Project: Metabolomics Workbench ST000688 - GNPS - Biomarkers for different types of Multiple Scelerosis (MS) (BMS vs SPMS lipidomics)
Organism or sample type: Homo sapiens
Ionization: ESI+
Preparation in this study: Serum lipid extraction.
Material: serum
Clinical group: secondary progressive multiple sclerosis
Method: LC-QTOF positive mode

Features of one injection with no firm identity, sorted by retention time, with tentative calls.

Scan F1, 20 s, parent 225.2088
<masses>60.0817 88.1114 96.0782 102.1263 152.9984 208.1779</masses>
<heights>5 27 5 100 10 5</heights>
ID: By mass alone: 60.0817 C3H10N+. Formula: undetermined. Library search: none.

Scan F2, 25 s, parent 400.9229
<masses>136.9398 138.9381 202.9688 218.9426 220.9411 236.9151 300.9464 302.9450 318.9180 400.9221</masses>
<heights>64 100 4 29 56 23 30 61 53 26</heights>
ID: Reads as inorganic or metal-containing ion. Estimated probability 0.80.

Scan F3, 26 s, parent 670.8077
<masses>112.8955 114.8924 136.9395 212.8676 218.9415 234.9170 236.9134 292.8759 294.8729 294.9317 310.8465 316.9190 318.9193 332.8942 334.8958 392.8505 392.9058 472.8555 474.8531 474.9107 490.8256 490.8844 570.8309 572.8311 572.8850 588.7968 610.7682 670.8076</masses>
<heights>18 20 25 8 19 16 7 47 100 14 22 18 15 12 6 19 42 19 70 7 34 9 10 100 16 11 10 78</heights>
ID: Reads as inorganic or metal-containing ion. Estimated probability 0.80.

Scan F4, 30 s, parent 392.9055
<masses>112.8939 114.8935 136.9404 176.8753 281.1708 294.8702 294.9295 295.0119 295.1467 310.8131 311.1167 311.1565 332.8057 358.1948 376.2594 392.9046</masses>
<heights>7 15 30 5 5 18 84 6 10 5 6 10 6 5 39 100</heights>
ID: Reads as inorganic or metal-containing ion. Estimated probability 0.80.

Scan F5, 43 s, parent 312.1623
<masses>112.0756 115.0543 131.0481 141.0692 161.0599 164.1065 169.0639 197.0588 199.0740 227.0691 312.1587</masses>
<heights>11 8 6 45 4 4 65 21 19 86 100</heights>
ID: Formula: undetermined. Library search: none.

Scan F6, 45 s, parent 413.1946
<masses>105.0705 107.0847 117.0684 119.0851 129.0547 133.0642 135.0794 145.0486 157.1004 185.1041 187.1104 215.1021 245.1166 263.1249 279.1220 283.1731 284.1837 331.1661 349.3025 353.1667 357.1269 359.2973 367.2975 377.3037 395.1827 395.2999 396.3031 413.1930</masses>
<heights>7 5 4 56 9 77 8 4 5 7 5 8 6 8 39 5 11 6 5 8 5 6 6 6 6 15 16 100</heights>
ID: Best ion formula, uncertain: C24H29O6+. Estimated probability 0.66.
Peaks: 105.0705 C8H9+; 107.0847 C8H11+; 119.0851 C9H11+; 129.0547 C6H9O3+; 133.0642 C9H9O+; 135.0794 C9H11O+; 145.0486 C6H9O4+; 157.1004 C12H13+; 187.1104 C13H15O+; 245.1166 C15H17O3+; 279.1220 C15H19O5+; 395.1827 C24H27O5+ (H2O lost); 413.1930 precursor

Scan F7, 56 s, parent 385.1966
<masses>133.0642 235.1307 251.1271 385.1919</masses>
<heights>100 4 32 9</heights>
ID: C23H29O5+; most likely C23H28O5 as [M+H]+. No structure assigned. Estimated probability 0.86.
Peaks: 133.0642 C9H9O+; 251.1271 C14H19O4+

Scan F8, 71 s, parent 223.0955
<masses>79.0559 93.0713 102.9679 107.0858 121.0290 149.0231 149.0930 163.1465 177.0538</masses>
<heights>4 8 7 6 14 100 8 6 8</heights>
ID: [M+H]+ of C12H14O4; best candidate, uncertain: Diethyl phthalate, CCOC(=O)c1ccccc1C(=O)OCC. Estimated probability 0.66.
Candidates for C12H14O4 [M+H]+, with the chance of each: Diethyl phthalate, CCOC(=O)c1ccccc1C(=O)OCC, p=0.66; other, p=0.34
Peaks: 107.0858 C8H11+; 121.0290 C7H5O2+; 149.0231 C8H5O3+ (C4H10O lost); 177.0538 C10H9O3+ (C2H6O lost)

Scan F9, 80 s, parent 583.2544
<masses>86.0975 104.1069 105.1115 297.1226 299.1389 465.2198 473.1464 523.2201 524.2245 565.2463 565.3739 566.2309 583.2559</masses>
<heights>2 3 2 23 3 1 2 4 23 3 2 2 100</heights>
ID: Best ion formula, uncertain: C33H35N4O6+. Estimated probability 0.76.
Peaks: 104.1069 C5H14NO+; 297.1226 C17H17N2O3+; 299.1389 C17H19N2O3+; 465.2198 C30H29N2O3+; 523.2201 C32H31N2O5+ (CH4N2O lost); 565.2463 C33H33N4O5+ (H2O lost); 566.2309 C33H32N3O6+ (NH3 lost); 583.2559 precursor

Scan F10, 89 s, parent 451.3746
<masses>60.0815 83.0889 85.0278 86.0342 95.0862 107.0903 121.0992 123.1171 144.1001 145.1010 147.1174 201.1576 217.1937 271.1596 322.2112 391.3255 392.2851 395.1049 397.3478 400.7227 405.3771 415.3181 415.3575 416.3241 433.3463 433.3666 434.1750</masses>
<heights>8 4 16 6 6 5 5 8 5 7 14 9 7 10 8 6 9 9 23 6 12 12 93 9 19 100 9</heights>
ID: Mass differences fit H2O to 433.3666. Candidate ion formulas, none certain: C28H51O4+ (score 0.88, explains 52%). Top candidate: [M+H]+ of C28H50O4. Under C28H51O4+: main product ions: 433.3666 C28H49O3+, 415.3575 C28H47O2+, 397.3478 C28H45O+, 217.1937 C16H25+, 147.1174 C11H15+, 145.1010 C11H13+, 123.1171 C9H15+, 95.0862 C7H11+, 85.0278 C4H5O2+. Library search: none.

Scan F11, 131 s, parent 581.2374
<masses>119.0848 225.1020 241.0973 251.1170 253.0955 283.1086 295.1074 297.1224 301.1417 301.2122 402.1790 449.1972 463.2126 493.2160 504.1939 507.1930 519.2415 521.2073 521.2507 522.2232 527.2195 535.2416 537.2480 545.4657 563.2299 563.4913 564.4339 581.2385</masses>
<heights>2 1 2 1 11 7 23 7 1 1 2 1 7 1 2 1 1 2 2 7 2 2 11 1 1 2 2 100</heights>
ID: Mass differences fit CO2 to 537.2480. By mass alone: 119.0848 C9H11+. Candidate ion formulas, none certain: C33H33N4O6+ (score 0.19, explains 84%). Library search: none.

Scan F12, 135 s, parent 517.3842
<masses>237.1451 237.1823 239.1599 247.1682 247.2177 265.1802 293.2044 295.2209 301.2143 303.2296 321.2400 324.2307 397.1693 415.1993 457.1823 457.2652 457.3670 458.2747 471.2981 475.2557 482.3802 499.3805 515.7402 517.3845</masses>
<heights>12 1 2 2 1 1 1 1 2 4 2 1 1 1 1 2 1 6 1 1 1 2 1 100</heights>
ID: Best ion formula, uncertain: C30H54NaO5+. Estimated probability 0.57.
Peaks: 237.1451 C12H22NaO3+; 237.1823 C13H26NaO2+; 239.1599 C12H24NaO3+; 265.1802 C16H25O3+; 301.2143 C18H30NaO2+; 517.3845 precursor

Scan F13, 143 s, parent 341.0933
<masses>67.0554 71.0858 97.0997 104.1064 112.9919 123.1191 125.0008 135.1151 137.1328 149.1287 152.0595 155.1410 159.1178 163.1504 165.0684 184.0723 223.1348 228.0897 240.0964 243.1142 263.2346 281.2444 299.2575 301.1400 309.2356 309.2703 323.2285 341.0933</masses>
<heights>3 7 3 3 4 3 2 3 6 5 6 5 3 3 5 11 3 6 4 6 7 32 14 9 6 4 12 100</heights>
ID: By mass alone: 137.1328 C10H17+, 104.1064 C5H14NO+, 71.0858 C5H11+. Formula: undetermined. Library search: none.

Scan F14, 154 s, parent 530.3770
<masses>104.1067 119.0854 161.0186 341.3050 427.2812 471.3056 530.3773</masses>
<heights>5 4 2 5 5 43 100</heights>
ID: Mass differences fit C3H9N to 471.3056. By mass alone: 119.0854 C9H11+, 104.1067 C5H14NO+. Candidate ion formulas, none certain: C27H52N3O7+ (score 0.12, explains 89%). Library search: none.

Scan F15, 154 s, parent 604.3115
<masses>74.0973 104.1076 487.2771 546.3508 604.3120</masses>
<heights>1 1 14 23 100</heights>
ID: By mass alone: 104.1076 C5H14NO+, 74.0973 C4H12N+. Formula: undetermined. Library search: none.

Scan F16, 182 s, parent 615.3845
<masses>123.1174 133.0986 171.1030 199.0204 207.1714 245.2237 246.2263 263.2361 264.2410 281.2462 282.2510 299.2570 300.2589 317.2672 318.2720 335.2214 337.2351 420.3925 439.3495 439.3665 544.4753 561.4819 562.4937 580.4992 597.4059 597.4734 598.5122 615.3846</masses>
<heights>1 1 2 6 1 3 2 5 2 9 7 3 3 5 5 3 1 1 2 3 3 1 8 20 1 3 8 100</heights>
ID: Composition C34H56NaO8+; not identified further. Another ion of the same compound would help confirm this.

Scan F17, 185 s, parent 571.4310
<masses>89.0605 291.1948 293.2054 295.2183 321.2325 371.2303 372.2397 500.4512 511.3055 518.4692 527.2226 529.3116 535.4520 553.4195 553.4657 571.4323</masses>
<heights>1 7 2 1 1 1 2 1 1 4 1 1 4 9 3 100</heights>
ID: Mass differences fit H2O to 553.4195. By mass alone: 89.0605 C4H9O2+. Formula: undetermined. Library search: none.

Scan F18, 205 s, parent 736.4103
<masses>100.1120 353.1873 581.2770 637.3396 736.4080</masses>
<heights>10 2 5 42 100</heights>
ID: By mass alone: 100.1120 C6H14N+. Candidate ion formulas, none certain: C35H62NO15+ (score 0.25, explains 90%). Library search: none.

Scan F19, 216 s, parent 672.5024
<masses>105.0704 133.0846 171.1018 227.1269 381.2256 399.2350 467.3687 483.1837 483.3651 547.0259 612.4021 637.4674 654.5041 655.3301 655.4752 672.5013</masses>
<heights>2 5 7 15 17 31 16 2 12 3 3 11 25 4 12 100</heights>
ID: Best ion formula, uncertain: C37H70NO9+.
Peaks: 105.0704 C8H9+; 171.1018 C9H15O3+; 227.1269 C12H19O4+; 399.2350 C21H35O7+; 483.3651 C28H51O6+; 637.4674 C37H65O8+ (H2O + NH3 lost); 655.4752 C37H67O9+ (NH3 lost); 672.5013 precursor
